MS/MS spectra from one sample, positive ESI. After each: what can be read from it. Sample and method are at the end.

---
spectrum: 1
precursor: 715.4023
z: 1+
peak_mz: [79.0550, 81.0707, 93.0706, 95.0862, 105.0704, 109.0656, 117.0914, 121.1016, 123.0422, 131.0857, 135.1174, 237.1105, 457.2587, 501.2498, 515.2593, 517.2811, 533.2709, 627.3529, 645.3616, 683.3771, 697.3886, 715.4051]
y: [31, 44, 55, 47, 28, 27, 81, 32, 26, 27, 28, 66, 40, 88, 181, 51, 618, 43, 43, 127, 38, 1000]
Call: Tentative composition C38H60NaO11+. This scan alone may not settle the call. Eluted at 11.4 min.

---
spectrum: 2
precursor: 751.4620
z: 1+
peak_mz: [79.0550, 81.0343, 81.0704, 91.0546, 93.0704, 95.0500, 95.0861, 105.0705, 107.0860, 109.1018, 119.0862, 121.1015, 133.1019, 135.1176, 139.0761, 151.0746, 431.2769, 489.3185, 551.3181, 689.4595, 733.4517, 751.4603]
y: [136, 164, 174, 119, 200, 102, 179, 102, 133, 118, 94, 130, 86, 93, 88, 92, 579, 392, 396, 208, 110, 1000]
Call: Tentative composition C41H67O12+. (p = 0.82). Eluted at 11.4 min.
Fragment ions: 751.4603 precursor; 733.4517 C41H65O11+ (H2O lost); 139.0761 C8H11O2+; 135.1176 C10H15+; 133.1019 C10H13+; 121.1015 C9H13+; 119.0862 C9H11+; 109.1018 C8H13+; 107.0860 C8H11+; 105.0705 C8H9+; 95.0861 C7H11+; 95.0500 C6H7O+; 93.0704 C7H9+; 91.0546 C7H7+; 81.0704 C6H9+; 81.0343 C5H5O+; 79.0550 C6H7+

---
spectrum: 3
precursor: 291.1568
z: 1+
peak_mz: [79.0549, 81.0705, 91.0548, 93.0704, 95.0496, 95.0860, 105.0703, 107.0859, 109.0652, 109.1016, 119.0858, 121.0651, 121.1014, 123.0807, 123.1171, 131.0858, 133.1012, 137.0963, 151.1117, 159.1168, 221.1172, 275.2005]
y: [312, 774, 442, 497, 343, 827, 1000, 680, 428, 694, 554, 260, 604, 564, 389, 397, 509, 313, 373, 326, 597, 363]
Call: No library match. No formula scored well. Fragments with one fitting formula: 137.0963 C9H13O+, 133.1012 C10H13+, 123.1171 C9H15+, 123.0807 C8H11O+, 121.1014 C9H13+, 121.0651 C8H9O+, 119.0858 C9H11+, 109.1016 C8H13+, 109.0652 C7H9O+, 107.0859 C8H11+, 105.0703 C8H9+, 95.0860 C7H11+, 95.0496 C6H7O+, 93.0704 C7H9+, 91.0548 C7H7+, 81.0705 C6H9+, 79.0549 C6H7+. Often a marker: 91.0548 (benzyl or tropylium); isomers are possible. Eluted at 11.5 min.

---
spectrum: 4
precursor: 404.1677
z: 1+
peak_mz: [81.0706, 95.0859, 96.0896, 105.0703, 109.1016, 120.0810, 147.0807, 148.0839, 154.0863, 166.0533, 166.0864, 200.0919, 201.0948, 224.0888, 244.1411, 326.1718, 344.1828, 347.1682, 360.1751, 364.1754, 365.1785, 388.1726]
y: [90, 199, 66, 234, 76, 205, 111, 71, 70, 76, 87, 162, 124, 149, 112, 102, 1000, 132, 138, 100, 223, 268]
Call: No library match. No formula scored well. Fragments with one fitting formula: 154.0863 C8H12NO2+, 120.0810 C8H10N+, 109.1016 C8H13+, 105.0703 C8H9+, 95.0859 C7H11+, 81.0706 C6H9+. Often a marker: 120.0810 (phenylalanine immonium); isomers are possible. Eluted at 11.5 min.

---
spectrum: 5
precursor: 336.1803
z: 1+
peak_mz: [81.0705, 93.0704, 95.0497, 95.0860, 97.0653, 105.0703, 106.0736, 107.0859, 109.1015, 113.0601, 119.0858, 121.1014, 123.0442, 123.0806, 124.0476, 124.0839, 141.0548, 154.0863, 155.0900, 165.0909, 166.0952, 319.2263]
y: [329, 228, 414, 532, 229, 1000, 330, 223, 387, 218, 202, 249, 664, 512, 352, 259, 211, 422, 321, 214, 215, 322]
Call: Tentative composition C18H26NO5+. (p = 0.61). Eluted at 11.5 min.
Fragment ions: 165.0909 C10H13O2+; 154.0863 C8H12NO2+; 141.0548 C7H9O3+; 123.0806 C8H11O+; 123.0442 C7H7O2+; 121.1014 C9H13+; 119.0858 C9H11+; 113.0601 C6H9O2+; 109.1015 C8H13+; 107.0859 C8H11+; 105.0703 C8H9+; 97.0653 C6H9O+; 95.0860 C7H11+; 95.0497 C6H7O+; 93.0704 C7H9+; 81.0705 C6H9+

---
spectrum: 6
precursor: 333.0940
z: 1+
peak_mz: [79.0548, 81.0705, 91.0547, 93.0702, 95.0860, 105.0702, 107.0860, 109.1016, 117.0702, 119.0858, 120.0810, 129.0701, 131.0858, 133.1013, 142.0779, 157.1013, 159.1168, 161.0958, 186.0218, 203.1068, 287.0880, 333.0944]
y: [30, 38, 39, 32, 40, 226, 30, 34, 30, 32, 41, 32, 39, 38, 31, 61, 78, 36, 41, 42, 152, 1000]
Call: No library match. Tentative formulas, best first: C12H17N2O9+ (86% of fragment height); C13H21N2O4S2+ (91% of fragment height). Losses from the precursor: CH2O2 to 287.0880. Fragments with one fitting formula: 133.1013 C10H13+, 131.0858 C10H11+, 129.0701 C10H9+, 120.0810 C8H10N+, 119.0858 C9H11+, 117.0702 C9H9+, 109.1016 C8H13+, 107.0860 C8H11+, 105.0702 C8H9+, 95.0860 C7H11+, 93.0702 C7H9+, 91.0547 C7H7+, 81.0705 C6H9+, 79.0548 C6H7+. Often a marker: 120.0810 (phenylalanine immonium), 91.0547 (benzyl or tropylium); isomers are possible. Eluted at 11.5 min.

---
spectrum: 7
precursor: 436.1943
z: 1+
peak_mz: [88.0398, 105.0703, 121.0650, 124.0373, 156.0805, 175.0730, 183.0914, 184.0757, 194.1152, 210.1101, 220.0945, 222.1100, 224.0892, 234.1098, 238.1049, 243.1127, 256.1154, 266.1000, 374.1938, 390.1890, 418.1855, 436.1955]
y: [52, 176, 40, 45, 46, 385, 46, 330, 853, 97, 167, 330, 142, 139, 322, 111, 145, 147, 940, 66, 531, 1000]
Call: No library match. Tentative formulas, best first: C20H31NNaO8+ (94% of fragment height). Top candidate: [M+Na]+ of C20H31NO8. Assuming C20H31NNaO8+: assigned ions: 418.1855 C20H29NNaO7+, 390.1890 C19H29NNaO6+, 374.1938 C19H29NNaO5+, 266.1000 C11H17NNaO5+, 256.1154 C10H19NNaO5+, 238.1049 C10H17NNaO4+, 234.1098 C11H17NNaO3+, 224.0892 C9H15NNaO4+, 222.1100 C10H17NNaO3+, 220.0945 C10H15NNaO3+, 210.1101 C9H17NNaO3+, 194.1152 C9H17NNaO2+, 184.0757 C12H10NO+, 175.0730 C9H12NaO2+, 156.0805 C11H10N+, 124.0373 C4H7NNaO2+, 121.0650 C8H9O+, 105.0703 C8H9+, 88.0398 C3H6NO2+. Losses from the precursor: H2O to 418.1855. Eluted at 11.5 min.

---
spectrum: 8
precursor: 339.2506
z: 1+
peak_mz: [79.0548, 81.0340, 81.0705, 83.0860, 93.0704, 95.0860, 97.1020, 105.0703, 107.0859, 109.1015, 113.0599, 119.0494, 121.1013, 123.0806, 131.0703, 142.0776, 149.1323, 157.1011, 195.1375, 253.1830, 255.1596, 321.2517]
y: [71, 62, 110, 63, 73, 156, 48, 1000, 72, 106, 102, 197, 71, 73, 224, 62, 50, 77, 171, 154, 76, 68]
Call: Tentative composition C18H36NaO4+. The call may need more than this one scan. (p = 0.68). Eluted at 11.5 min.
Fragment ions: 149.1323 C11H17+; 131.0703 C6H11O3+; 123.0806 C8H11O+; 121.1013 C9H13+; 113.0599 C6H9O2+; 109.1015 C8H13+; 107.0859 C8H11+; 105.0703 C8H9+; 97.1020 C7H13+; 95.0860 C7H11+; 93.0704 C7H9+; 83.0860 C6H11+; 81.0705 C6H9+; 81.0340 C5H5O+; 79.0548 C6H7+
Ranked candidates for C18H36O4 [M+Na]+: 9,10-Dihydroxystearic acid, CCCCCCCCC(O)C(O)CCCCCCCC(=O)O 13%; something else 87%

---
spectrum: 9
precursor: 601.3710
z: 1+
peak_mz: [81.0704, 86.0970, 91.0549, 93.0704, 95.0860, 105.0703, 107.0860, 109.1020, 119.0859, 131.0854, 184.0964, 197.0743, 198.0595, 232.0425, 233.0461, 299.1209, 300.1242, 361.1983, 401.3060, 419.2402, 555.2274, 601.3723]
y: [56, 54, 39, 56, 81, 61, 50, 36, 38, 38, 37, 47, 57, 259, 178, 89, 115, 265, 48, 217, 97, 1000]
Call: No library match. No formula scored well. Fragments with one fitting formula: 131.0854 C10H11+, 119.0859 C9H11+, 109.1020 C8H13+, 107.0860 C8H11+, 105.0703 C8H9+, 95.0860 C7H11+, 93.0704 C7H9+, 91.0549 C7H7+, 86.0970 C5H12N+, 81.0704 C6H9+. Often a marker: 86.0970 (leucine or isoleucine immonium); isomers are possible. Eluted at 11.5 min.

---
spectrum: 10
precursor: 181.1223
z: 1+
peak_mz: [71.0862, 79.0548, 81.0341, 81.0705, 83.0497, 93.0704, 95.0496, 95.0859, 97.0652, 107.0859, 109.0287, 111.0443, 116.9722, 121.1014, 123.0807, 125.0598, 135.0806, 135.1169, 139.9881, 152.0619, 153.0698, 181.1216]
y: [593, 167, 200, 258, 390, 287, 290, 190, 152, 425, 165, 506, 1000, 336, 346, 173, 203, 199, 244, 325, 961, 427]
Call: Ion C11H17O2+, likely [M+H]+ of C11H16O2; structure open. (p = 0.79). Eluted at 11.5 min.
Fragment ions: 181.1216 precursor; 135.1169 C10H15+ (CH2O2 lost); 135.0806 C9H11O+ (C2H6O lost); 125.0598 C7H9O2+ (C4H8 lost); 123.0807 C8H11O+ (C3H6O lost); 121.1014 C9H13+ (C2H4O2 lost); 111.0443 C6H7O2+ (C5H10 lost); 109.0287 C6H5O2+ (C5H12 lost); 107.0859 C8H11+ (C3H6O2 lost); 97.0652 C6H9O+ (C5H8O lost); 95.0859 C7H11+ (C4H6O2 lost); 95.0496 C6H7O+ (C5H10O lost); 93.0704 C7H9+ (C4H8O2 lost); 83.0497 C5H7O+ (C6H10O lost); 81.0705 C6H9+; 81.0341 C5H5O+; 79.0548 C6H7+; 71.0862 C5H11+

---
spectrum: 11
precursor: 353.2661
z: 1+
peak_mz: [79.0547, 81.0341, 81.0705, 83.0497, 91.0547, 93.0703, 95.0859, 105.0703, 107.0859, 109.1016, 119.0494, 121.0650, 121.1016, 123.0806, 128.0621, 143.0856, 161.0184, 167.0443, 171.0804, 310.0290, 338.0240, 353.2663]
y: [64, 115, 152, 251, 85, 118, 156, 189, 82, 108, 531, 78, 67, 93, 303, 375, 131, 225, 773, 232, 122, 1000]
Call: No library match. No formula scored well. Fragments with one fitting formula: 143.0856 C11H11+, 123.0806 C8H11O+, 121.1016 C9H13+, 121.0650 C8H9O+, 109.1016 C8H13+, 107.0859 C8H11+, 105.0703 C8H9+, 95.0859 C7H11+, 93.0703 C7H9+, 91.0547 C7H7+, 83.0497 C5H7O+, 81.0705 C6H9+, 81.0341 C5H5O+, 79.0547 C6H7+. Eluted at 11.6 min.

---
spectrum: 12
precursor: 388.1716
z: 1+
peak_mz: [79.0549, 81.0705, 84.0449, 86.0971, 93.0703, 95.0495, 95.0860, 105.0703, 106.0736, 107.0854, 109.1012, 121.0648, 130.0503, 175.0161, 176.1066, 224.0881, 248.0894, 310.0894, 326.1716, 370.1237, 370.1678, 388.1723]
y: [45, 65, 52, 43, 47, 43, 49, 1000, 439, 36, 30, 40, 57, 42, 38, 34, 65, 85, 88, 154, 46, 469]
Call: Tentative composition C19H27NNaO6+. This scan alone may not settle the call. (p = 0.61). Eluted at 11.6 min.
Fragment ions: 388.1723 precursor; 248.0894 C11H15NNaO4+; 130.0503 C5H8NO3+; 105.0703 C8H9+; 95.0860 C7H11+; 95.0495 C6H7O+; 93.0703 C7H9+; 86.0971 C5H12N+; 84.0449 C4H6NO+; 81.0705 C6H9+; 79.0549 C6H7+
Ranked candidates for C19H27NO6 [M+Na]+: Harzianic acid, CCCC=CC=CC(O)=C1C(=O)C(CC(O)(C(=O)O)C(C)C)N(C)C1=O 24%; something else 76%

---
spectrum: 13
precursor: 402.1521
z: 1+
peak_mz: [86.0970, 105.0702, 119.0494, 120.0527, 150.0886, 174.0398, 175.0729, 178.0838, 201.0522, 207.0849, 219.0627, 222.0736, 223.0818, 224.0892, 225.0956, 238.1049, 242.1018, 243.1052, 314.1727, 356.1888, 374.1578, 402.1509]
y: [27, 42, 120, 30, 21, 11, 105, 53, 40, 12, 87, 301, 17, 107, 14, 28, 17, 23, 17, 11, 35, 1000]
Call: Tentative composition C19H25NNaO7+. This ion alone may not settle the call. (p = 0.86). Eluted at 11.6 min.
Fragment ions: 402.1509 precursor; 374.1578 C18H25NNaO6+ (CO lost); 314.1727 C17H25NNaO3+ (C2O4 lost); 238.1049 C10H17NNaO4+; 224.0892 C9H15NNaO4+; 223.0818 C8H15O7+; 222.0736 C9H13NNaO4+; 219.0627 C10H12NaO4+; 201.0522 C10H10NaO3+; 178.0838 C8H13NNaO2+; 175.0729 C9H12NaO2+; 150.0886 C7H13NNaO+; 119.0494 C8H7O+; 105.0702 C8H9+; 86.0970 C5H12N+

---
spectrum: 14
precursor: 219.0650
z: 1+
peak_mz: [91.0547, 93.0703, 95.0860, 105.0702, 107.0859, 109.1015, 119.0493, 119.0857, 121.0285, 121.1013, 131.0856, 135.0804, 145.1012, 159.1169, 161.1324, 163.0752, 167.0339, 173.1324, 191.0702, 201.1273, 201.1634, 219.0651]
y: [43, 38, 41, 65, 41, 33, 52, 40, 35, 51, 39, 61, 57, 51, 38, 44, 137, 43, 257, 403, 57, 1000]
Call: The ion is C12H11O4+. Eluted at 11.6 min.

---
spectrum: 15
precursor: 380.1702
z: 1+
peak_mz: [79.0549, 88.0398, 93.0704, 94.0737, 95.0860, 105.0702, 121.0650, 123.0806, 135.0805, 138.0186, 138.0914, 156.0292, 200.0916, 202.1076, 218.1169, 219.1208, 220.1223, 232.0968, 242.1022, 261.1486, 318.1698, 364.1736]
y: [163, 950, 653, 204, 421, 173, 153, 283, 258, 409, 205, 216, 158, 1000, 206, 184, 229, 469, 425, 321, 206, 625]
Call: Ion C19H26NO7+, likely [M+H]+ of C19H25NO7; structure open. (p = 0.87). Eluted at 11.7 min.
Fragment ions: 318.1698 C18H24NO4+ (CH2O3 lost); 261.1486 C16H21O3+; 242.1022 C11H16NO5+; 232.0968 C13H14NO3+; 202.1076 C9H16NO4+; 200.0916 C9H14NO4+; 156.0292 C6H6NO4+; 138.0914 C8H12NO+; 138.0186 C6H4NO3+; 135.0805 C9H11O+; 123.0806 C8H11O+; 121.0650 C8H9O+; 105.0702 C8H9+; 95.0860 C7H11+; 93.0704 C7H9+; 88.0398 C3H6NO2+; 79.0549 C6H7+

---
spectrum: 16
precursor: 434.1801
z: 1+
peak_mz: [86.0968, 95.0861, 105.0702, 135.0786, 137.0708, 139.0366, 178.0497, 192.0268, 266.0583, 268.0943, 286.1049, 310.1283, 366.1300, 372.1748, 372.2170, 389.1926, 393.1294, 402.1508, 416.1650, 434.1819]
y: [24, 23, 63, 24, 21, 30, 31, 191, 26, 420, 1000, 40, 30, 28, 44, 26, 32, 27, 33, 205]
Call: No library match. No formula scored well. Fragments with one fitting formula: 105.0702 C8H9+. Eluted at 11.7 min.

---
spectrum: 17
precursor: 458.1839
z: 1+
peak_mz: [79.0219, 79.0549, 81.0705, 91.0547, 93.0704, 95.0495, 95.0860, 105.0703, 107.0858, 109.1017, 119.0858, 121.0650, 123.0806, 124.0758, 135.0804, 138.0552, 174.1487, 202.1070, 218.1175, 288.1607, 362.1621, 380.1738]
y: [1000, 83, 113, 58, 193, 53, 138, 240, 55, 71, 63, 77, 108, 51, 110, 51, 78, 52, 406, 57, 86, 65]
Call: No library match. Tentative formulas, best first: C21H32NO8S+ (97% of fragment height). Assuming C21H32NO8S+: main product ions: 362.1621 C19H24NO6+, 288.1607 C17H22NO3+, 218.1175 C13H16NO2+, 202.1070 C9H16NO4+, 174.1487 C9H20NO2+, 135.0804 C9H11O+, 123.0806 C8H11O+, 121.0650 C8H9O+, 119.0858 C9H11+, 109.1017 C8H13+, 107.0858 C8H11+, 105.0703 C8H9+, 95.0860 C7H11+, 95.0495 C6H7O+, 93.0704 C7H9+, 91.0547 C7H7+, 81.0705 C6H9+, 79.0549 C6H7+, 79.0219 C2H7OS+. Eluted at 11.7 min.

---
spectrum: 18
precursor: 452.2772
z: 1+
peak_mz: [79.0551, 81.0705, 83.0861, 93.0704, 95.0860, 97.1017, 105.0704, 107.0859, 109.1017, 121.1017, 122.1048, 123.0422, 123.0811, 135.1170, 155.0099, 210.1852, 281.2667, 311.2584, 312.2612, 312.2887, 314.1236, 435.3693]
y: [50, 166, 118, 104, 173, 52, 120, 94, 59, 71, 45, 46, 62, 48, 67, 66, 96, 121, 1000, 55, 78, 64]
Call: Tentative composition C21H43NO7P+. Eluted at 11.7 min.

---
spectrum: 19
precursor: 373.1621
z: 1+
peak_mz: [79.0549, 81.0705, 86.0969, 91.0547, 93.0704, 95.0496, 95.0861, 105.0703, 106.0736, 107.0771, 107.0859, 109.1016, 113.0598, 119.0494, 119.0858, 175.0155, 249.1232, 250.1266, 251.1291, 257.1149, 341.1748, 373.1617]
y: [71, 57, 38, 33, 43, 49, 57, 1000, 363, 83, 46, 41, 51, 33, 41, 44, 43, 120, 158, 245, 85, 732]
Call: Ion C19H26NaO6+, likely [M+Na]+ of C19H26O6; structure open. (p = 0.73). Eluted at 11.8 min.
Fragment ions: 373.1617 precursor; 257.1149 C14H18NaO3+; 251.1291 C14H19O4+; 119.0858 C9H11+; 113.0598 C6H9O2+; 109.1016 C8H13+; 107.0859 C8H11+; 105.0703 C8H9+; 95.0861 C7H11+; 95.0496 C6H7O+; 93.0704 C7H9+; 81.0705 C6H9+; 79.0549 C6H7+

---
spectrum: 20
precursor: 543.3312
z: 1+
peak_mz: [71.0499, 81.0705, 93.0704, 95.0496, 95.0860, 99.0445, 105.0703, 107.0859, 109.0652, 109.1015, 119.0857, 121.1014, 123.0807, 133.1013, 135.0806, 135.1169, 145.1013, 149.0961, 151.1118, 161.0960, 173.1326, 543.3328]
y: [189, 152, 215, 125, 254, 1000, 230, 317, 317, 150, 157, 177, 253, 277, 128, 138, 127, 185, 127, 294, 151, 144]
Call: Tentative composition C30H48NaO7+. This ion alone may not settle the call. (p = 0.84). Eluted at 11.8 min.
Fragment ions: 543.3328 precursor; 173.1326 C13H17+; 161.0960 C11H13O+; 151.1118 C10H15O+; 149.0961 C10H13O+; 145.1013 C11H13+; 135.1169 C10H15+; 135.0806 C9H11O+; 133.1013 C10H13+; 123.0807 C8H11O+; 121.1014 C9H13+; 119.0857 C9H11+; 109.1015 C8H13+; 109.0652 C7H9O+; 107.0859 C8H11+; 105.0703 C8H9+; 99.0445 C5H7O2+; 95.0860 C7H11+; 95.0496 C6H7O+; 93.0704 C7H9+; 81.0705 C6H9+; 71.0499 C4H7O+

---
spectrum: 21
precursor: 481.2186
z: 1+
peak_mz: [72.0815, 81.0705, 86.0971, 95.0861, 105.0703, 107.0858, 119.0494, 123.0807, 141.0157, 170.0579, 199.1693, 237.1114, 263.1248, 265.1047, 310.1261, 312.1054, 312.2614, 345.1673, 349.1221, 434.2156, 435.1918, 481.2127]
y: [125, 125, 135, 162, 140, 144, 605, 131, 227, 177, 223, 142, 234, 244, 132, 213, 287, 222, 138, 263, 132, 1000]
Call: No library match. No formula scored well. Fragments with one fitting formula: 123.0807 C8H11O+, 107.0858 C8H11+, 105.0703 C8H9+, 95.0861 C7H11+, 86.0971 C5H12N+, 81.0705 C6H9+, 72.0815 C4H10N+. Often a marker: 86.0971 (leucine or isoleucine immonium); isomers are possible. Eluted at 11.8 min.

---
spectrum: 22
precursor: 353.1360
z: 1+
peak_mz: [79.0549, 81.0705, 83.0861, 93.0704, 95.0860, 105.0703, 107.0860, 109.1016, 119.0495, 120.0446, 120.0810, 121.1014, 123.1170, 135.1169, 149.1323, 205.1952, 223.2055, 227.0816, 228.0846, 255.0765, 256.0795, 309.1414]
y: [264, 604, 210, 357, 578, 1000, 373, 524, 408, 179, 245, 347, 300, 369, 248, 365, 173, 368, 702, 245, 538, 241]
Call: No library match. No formula scored well. Fragments with one fitting formula: 149.1323 C11H17+, 135.1169 C10H15+, 123.1170 C9H15+, 121.1014 C9H13+, 120.0810 C8H10N+, 109.1016 C8H13+, 107.0860 C8H11+, 105.0703 C8H9+, 95.0860 C7H11+, 93.0704 C7H9+, 83.0861 C6H11+, 81.0705 C6H9+, 79.0549 C6H7+. Often a marker: 120.0810 (phenylalanine immonium); isomers are possible. Eluted at 11.8 min.

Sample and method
Source given for the study: Streptomyces
Mass spectrometer: Q Exactive
Extract: methanol
Title: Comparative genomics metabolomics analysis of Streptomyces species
